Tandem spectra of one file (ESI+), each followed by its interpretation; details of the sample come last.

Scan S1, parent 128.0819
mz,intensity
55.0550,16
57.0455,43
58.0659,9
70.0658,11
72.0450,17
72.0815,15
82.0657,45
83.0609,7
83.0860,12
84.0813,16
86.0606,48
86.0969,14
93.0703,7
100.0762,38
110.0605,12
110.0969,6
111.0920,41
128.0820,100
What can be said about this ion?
Composition C5H10N3O+; not identified further. Retention 1.2 min.

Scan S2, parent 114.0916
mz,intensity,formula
55.0187,1,C3H3O+ (C3H9N lost)
57.0455,1,
58.0295,3,C2H4NO+ (C4H8 lost)
68.0501,2,C4H6N+ (C2H6O lost)
69.0705,7,C5H9+ (CH3NO lost)
70.0657,3,C4H8N+ (C2H4O lost)
72.0450,5,C3H6NO+ (C3H6 lost)
72.0814,2,C4H10N+ (C2H2O lost)
72.9377,2,
74.0480,1,
79.0548,2,C6H7+ (H2O + NH3 lost)
86.0606,5,C4H8NO+ (C2H4 lost)
86.0718,8,
96.0447,1,
96.0811,3,C6H10N+ (H2O lost)
97.0651,1,C6H9O+ (NH3 lost)
104.0822,1,
114.0916,100,C6H12NO+ (precursor)
What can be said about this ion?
Composition C6H12NO+; not identified further. Estimated probability 0.98. Retention 1.1 min.
Structure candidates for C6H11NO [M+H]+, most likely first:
  2,3,4,5-tetrahydro-1H-azepin-7-ol, OC1=CCCCCN1 (0.05)
  2-iminohexanal, CCCCC(=N)C=O (0.05)
  none of these (0.90)

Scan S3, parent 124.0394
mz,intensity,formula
56.0503,1,
68.0502,1,C4H6N+ (C2O2 lost)
78.0344,2,C5H4N+ (CH2O2 lost)
79.0548,1,
80.0501,10,C5H6N+ (CO2 lost)
81.0455,2,
81.0533,3,
82.0658,1,
83.0610,2,
96.0448,22,C5H6NO+ (CO lost)
96.0812,2,
97.0402,2,
97.0482,3,
97.0763,1,
106.0655,1,
107.0607,2,
109.0525,1,
124.0395,100,C6H6NO2+ (precursor)
Identity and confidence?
Likely nicotinic acid, O=C(O)c1cccnc1 (C6H5NO2, [M+H]+). Class: Pyridines and derivatives. Estimated probability 0.87. Retention 1.5 min.
Structure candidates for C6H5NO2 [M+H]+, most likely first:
  nicotinic acid, O=C(O)c1cccnc1 (0.87)
  none of these (0.13)

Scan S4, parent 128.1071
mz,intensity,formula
55.0550,15,C4H7+ (C3H7NO lost)
57.0455,34,
58.0294,5,C2H4NO+ (C5H10 lost)
58.0659,8,C3H8N+ (C4H6O lost)
70.0658,13,C4H8N+ (C3H6O lost)
72.0450,16,C3H6NO+ (C4H8 lost)
72.0814,18,C4H10N+ (C3H4O lost)
82.0657,37,C5H8N+ (C2H6O lost)
83.0608,7,
83.0860,9,C6H11+ (CH3NO lost)
84.0813,21,C5H10N+ (C2H4O lost)
86.0605,43,C4H8NO+ (C3H6 lost)
86.0970,15,C5H12N+ (C2H2O lost)
93.0702,6,C7H9+ (H2O + NH3 lost)
100.0761,33,C5H10NO+ (C2H4 lost)
110.0604,10,
111.0920,51,
128.1072,100,C7H14NO+ (precursor)
Annotation?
Composition C7H14NO+; not identified further. Estimated probability 1.00. Retention 1.0 min.

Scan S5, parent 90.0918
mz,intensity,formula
55.0186,8,
70.0658,6,
72.0450,5,
72.0814,100,C4H10N+ (H2O lost)
90.0918,55,C4H12NO+ (precursor)
Which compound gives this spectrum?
Tentatively Dimethylethanolamine, CN(C)CCO or a related isomer (C4H11NO, [M+H]+). Class: Organonitrogen compounds. Estimated probability 0.51. Retention 1.4 min.
Structure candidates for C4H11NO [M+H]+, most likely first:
  Dimethylethanolamine, CN(C)CCO (0.47)
  none of these (0.53)

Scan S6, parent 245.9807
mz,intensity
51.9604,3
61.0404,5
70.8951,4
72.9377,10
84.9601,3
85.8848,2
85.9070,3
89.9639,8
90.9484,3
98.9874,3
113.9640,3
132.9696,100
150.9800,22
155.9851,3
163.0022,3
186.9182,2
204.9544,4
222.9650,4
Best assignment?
Likely inorganic or metal-containing ion. Estimated probability 0.65. Retention 1.5 min.

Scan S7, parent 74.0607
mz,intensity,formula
56.0503,42,C3H6N+ (H2O lost)
57.0343,12,C3H5O+ (NH3 lost)
57.0455,7,
57.0706,26,
74.0607,100,C3H8NO+ (precursor)
What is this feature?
Best ion formula, uncertain: C3H8NO+. Estimated probability 0.81. Retention 1.5 min.
Structure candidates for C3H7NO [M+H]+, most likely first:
  N-Methylacetamide, CNC(C)=O (0.11)
  Propanamide, CCC(N)=O (0.11)
  3-methylaziridin-2-ol, CC1NC1O (0.09)
  Acetone oxime, CC(C)=NO (0.06)
  3-aminoprop-2-en-1-ol, NC=CCO (0.05)
  none of these (0.58)

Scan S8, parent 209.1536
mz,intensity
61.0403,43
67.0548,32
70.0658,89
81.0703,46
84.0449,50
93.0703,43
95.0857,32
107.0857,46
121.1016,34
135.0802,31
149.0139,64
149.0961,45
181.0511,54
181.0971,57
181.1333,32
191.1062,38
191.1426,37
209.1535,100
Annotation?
Losses from the precursor: H2O to 191.1426. Fragments with one fitting formula: 121.1016 C9H13+, 107.0857 C8H11+, 95.0857 C7H11+, 93.0703 C7H9+, 81.0703 C6H9+, 67.0548 C5H7+. Retention 1.4 min.

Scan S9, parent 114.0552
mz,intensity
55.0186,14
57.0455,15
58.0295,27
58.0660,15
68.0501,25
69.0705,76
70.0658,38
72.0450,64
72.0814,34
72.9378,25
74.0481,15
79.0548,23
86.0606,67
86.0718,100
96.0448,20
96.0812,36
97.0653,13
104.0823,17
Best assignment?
Ion C5H8NO2+, likely [M+H]+ of C5H7NO2; structure open. Retention 1.1 min.

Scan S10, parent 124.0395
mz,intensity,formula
56.0503,1,
68.0502,1,C4H6N+ (C2O2 lost)
78.0344,2,C5H4N+ (CH2O2 lost)
79.0548,1,
80.0500,9,C5H6N+ (CO2 lost)
81.0454,2,
81.0534,3,
82.0657,1,
83.0610,1,
96.0448,20,C5H6NO+ (CO lost)
96.0812,2,
97.0401,2,
97.0482,2,
97.0764,1,
106.0656,1,
107.0605,1,
109.0525,1,
124.0395,100,C6H6NO2+ (precursor)
Annotation?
Likely nicotinic acid, O=C(O)c1cccnc1 (C6H5NO2, [M+H]+). Class: Pyridines and derivatives. Estimated probability 0.87. Retention 1.2 min.
Structure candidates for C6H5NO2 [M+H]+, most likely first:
  nicotinic acid, O=C(O)c1cccnc1 (0.87)
  none of these (0.13)

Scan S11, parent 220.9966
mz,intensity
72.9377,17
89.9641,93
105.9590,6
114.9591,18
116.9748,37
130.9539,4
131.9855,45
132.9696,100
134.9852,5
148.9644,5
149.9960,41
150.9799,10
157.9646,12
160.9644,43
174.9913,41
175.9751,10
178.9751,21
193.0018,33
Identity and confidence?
Likely inorganic or metal-containing ion. Estimated probability 0.80. Retention 1.2 min.

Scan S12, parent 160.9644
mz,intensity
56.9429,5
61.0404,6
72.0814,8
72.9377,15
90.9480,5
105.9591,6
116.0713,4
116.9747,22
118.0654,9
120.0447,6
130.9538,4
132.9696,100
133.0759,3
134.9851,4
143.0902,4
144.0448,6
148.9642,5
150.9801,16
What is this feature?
Likely inorganic or metal-containing ion. Estimated probability 0.80. Retention 1.2 min.

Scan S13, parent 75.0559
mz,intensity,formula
57.0455,20,C2H5N2+ (H2O lost)
58.0295,67,C2H4NO+ (NH3 lost)
58.0532,2,
75.0559,100,C2H7N2O+ (precursor)
Annotation?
Best ion formula, uncertain: C2H7N2O+. Estimated probability 0.83. Retention 1.5 min.
Structure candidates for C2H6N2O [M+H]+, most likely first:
  Acethydrazide, CC(=O)NN (0.18)
  1-hydroxyaziridin-2-amine, NC1CN1O (0.12)
  Methylurea, CNC(N)=O (0.06)
  3-aminoaziridin-2-ol, NC1NC1O (0.06)
  none of these (0.58)

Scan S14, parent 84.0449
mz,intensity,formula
55.0549,1,
56.0502,19,C3H6N+ (CO lost)
69.0579,1,
82.0657,1,
84.0449,100,C4H6NO+ (precursor)
Best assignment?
Ion C4H6NO+, likely [M+H]+ of C4H5NO; structure open. Estimated probability 0.80. Retention 1.5 min.

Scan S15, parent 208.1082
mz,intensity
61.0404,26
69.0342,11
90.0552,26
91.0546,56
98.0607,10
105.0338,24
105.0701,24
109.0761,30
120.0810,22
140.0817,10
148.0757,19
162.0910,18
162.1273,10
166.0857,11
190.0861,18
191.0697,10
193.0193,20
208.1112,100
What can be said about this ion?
Ranked ion formulas (unconfirmed): C10H14N3O2+ (82% of fragment height). Top candidate: [M+H]+ of C10H13N3O2. If C10H14N3O2+: main product ions: 166.0857 C9H12NO2+, 148.0757 C9H10NO+, 140.0817 C6H10N3O+, 120.0810 C8H10N+, 109.0761 C6H9N2+, 105.0701 C8H9+, 105.0338 C7H5O+, 98.0607 C5H8NO+, 91.0546 C7H7+, 90.0552 C3H8NO2+, 69.0342 C4H5O+. Retention 1.3 min.

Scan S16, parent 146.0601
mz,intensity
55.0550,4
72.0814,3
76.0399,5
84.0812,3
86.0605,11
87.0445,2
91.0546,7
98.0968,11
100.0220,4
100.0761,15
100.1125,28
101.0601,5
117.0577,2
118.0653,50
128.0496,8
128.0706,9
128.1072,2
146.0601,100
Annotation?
Composition C9H8NO+; not identified further. Retention 1.2 min.

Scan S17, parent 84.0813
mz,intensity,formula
56.0502,64,C3H6N+ (C2H4 lost)
69.0580,4,
82.0657,2,
84.0813,100,C5H10N+ (precursor)
What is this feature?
Ion C5H10N+, likely [M+H]+ of C5H9N; structure open. Estimated probability 0.73. Retention 1.4 min.
Structure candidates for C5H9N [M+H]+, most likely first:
  Pentanenitrile, CCCCC#N (0.13)
  N-ethylcyclopropen-1-amine, CCNC1=CC1 (0.04)
  none of these (0.83)

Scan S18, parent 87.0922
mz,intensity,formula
53.0394,2,
58.0658,4,C3H8N+ (CH3N lost)
59.0612,3,
70.0375,6,
70.0658,93,C4H8N+ (NH3 lost)
87.0922,100,C4H11N2+ (precursor)
Identity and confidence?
Ion C4H11N2+, likely [M+H]+ of C4H10N2; structure open. Estimated probability 0.87. Retention 1.2 min.

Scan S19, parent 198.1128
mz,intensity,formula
58.0659,46,C3H8N+
67.0549,30,C5H7+
69.0704,38,C5H9+
70.0657,38,C4H8N+
84.0448,29,C4H6NO+
84.0812,32,C5H10N+
86.0603,37,C4H8NO+
95.0858,40,C7H11+
98.0969,62,C6H12N+
110.0604,34,C6H8NO+ (C4H8O2 lost)
111.0920,31,
114.0666,36,
138.0550,30,C7H8NO2+ (C3H8O lost)
138.0910,41,C8H12NO+ (C2H4O2 lost)
152.0815,51,
152.1068,100,C9H14NO+ (CH2O2 lost)
180.1012,88,
181.0970,40,
Best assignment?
Ion C10H16NO3+, likely [M+H]+ of C10H15NO3; structure open. Estimated probability 0.82. Retention 1.5 min.

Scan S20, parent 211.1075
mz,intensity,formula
55.0550,12,C4H7+
67.0549,12,C5H7+
70.0657,64,C4H8N+
81.0705,19,C6H9+
84.0813,14,C5H10N+
86.0607,16,C4H8NO+
86.0968,11,C5H12N+
95.0858,18,C7H11+
98.0604,17,C5H8NO+
105.0340,22,C7H5O+
109.1014,11,C8H13+
119.0857,15,C9H11+ (CH4N2O3 lost)
133.1011,15,
147.1168,12,
149.0600,21,C9H9O2+ (CH6N2O lost)
150.9355,45,
168.9462,45,
211.1076,100,C10H15N2O3+ (precursor)
Annotation?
Ion C10H15N2O3+, likely [M+H]+ of C10H14N2O3; structure open. Class: Carboxylic acids and derivatives. Estimated probability 0.79. Retention 1.5 min.

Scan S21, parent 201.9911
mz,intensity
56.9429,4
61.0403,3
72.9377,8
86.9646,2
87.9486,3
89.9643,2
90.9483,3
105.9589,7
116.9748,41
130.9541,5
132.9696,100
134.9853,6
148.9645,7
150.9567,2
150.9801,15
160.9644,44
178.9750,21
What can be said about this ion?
Likely inorganic or metal-containing ion. Estimated probability 0.80. Retention 1.3 min.

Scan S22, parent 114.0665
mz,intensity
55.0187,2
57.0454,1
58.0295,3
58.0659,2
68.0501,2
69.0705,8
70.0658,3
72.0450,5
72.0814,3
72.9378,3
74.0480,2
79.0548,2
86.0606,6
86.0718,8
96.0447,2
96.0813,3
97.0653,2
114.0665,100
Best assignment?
Composition C4H8N3O+; not identified further. Retention 1.1 min.

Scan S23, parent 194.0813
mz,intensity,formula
76.0399,50,C2H6NO2+
91.0547,100,C7H7+
95.0494,2,
105.0338,43,C7H5O+ (C3H7NO2 lost)
109.0764,2,
121.0651,3,
124.0428,3,
134.0602,2,
135.0444,2,
140.0819,3,
141.9704,2,
166.0980,2,
170.9436,3,
170.9727,3,
176.0690,3,
176.1060,3,
177.0543,2,
194.0800,5,C10H12NO3+ (precursor)
Which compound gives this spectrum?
Tentatively Phenylacetylglycine, O=C(O)CNC(=O)Cc1ccccc1 or a related isomer (C10H11NO3, [M+H]+). Estimated probability 0.52. Retention 1.4 min.
Structure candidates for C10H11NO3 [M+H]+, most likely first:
  Phenylacetylglycine, O=C(O)CNC(=O)Cc1ccccc1 (0.36)
  none of these (0.64)

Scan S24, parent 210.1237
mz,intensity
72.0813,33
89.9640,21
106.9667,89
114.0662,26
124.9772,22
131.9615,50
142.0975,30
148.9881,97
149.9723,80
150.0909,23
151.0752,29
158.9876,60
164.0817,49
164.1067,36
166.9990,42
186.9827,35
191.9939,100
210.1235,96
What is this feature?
Losses from the precursor: C2H6O to 164.0817. Fragments with one fitting formula: 142.0975 C6H12N3O+, 114.0662 C4H8N3O+, 72.0813 C4H10N+. Retention 1.5 min.

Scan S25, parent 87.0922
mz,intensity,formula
53.0394,3,
58.0659,3,
59.0611,4,C2H7N2+ (C2H4 lost)
70.0375,5,
70.0658,99,C4H8N+ (NH3 lost)
87.0922,100,C4H11N2+ (precursor)
What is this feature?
Ion C4H11N2+, likely [M+H]+ of C4H10N2; structure open. Estimated probability 0.87. Retention 1.5 min.

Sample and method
Mass spectrometer: Q Exactive Plus
Method: positive mode, Q Exactive Plus
Material: carnitine standard
Run type: standard
Title: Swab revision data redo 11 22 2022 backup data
